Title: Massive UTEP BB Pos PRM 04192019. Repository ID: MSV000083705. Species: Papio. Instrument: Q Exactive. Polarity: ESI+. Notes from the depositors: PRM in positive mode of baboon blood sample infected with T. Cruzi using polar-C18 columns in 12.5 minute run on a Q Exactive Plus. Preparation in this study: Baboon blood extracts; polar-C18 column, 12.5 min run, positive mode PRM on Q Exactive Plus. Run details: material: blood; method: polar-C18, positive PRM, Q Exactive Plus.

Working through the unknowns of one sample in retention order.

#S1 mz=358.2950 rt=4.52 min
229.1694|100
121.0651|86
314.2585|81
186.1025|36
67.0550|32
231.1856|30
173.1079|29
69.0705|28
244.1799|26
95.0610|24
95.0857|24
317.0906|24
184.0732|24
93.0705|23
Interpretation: Composition C20H40NO4+; not identified further. This scan alone may not settle the call. Estimated probability 0.94.
Peak assignments: 67.0550 = C5H7+ | 69.0705 = C5H9+ | 93.0705 = C7H9+ | 95.0857 = C7H11+ | 121.0651 = C8H9O+

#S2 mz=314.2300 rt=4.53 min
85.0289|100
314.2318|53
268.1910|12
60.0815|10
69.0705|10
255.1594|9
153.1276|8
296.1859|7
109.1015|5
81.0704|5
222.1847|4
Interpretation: Tentative composition C17H32NO4+. Estimated probability 0.76.
Peak assignments: 60.0815 = C3H10N+ | 69.0705 = C5H9+ | 81.0704 = C6H9+ | 85.0289 = C4H5O2+ | 109.1015 = C8H13+ | 153.1276 = C10H17O+ | 222.1847 = C14H24NO+ loss of C3H8O3 | 255.1594 = C14H23O4+ loss of C3H9N | 268.1910 = C15H26NO3+ loss of C2H6O | 314.2318 = precursor

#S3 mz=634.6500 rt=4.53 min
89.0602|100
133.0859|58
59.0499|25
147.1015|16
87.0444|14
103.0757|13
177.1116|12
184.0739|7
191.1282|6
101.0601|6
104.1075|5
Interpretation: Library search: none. No formula scored well. Fragments with one fitting formula: 104.1075 C5H14NO+, 89.0602 C4H9O2+, 87.0444 C4H7O2+, 59.0499 C3H7O+. Commonly read as 89.0602 (polyethylene glycol unit), though other structures fit.

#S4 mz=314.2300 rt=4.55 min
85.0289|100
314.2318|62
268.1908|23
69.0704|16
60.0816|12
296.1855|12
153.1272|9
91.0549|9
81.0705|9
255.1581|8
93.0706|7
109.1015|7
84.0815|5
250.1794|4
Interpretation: Tentative composition C17H32NO4+. Estimated probability 0.76.
Peak assignments: 60.0816 = C3H10N+ | 69.0704 = C5H9+ | 81.0705 = C6H9+ | 84.0815 = C5H10N+ | 85.0289 = C4H5O2+ | 91.0549 = C7H7+ | 93.0706 = C7H9+ | 109.1015 = C8H13+ | 153.1272 = C10H17O+ | 250.1794 = C15H24NO2+ loss of C2H8O2 | 255.1581 = C14H23O4+ loss of C3H9N | 268.1908 = C15H26NO3+ loss of C2H6O | 314.2318 = precursor

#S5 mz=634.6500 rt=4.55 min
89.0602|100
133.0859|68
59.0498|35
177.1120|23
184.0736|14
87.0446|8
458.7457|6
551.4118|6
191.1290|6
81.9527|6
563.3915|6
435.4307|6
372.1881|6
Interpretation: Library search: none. No formula scored well. Fragments with one fitting formula: 89.0602 C4H9O2+, 87.0446 C4H7O2+, 59.0498 C3H7O+. Commonly read as 89.0602 (polyethylene glycol unit), though other structures fit.

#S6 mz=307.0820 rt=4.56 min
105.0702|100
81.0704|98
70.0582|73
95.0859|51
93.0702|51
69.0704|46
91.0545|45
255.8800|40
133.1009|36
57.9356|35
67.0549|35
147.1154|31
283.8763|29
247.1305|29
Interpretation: Tentative composition C16H11N4O3+. The call may need more than this one scan.

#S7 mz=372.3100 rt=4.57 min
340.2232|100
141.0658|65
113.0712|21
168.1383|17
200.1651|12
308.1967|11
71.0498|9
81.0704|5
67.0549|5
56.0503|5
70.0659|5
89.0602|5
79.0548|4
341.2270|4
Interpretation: Tentative composition C21H42NO4+. This scan alone may not settle the call.

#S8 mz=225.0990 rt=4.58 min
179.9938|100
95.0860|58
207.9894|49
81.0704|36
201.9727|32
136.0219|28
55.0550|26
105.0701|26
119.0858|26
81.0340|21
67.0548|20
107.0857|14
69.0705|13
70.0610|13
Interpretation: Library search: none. No formula scored well. Fragments with one fitting formula: 119.0858 C9H11+, 107.0857 C8H11+, 105.0701 C8H9+, 95.0860 C7H11+, 81.0704 C6H9+, 69.0705 C5H9+, 67.0548 C5H7+, 55.0550 C4H7+.
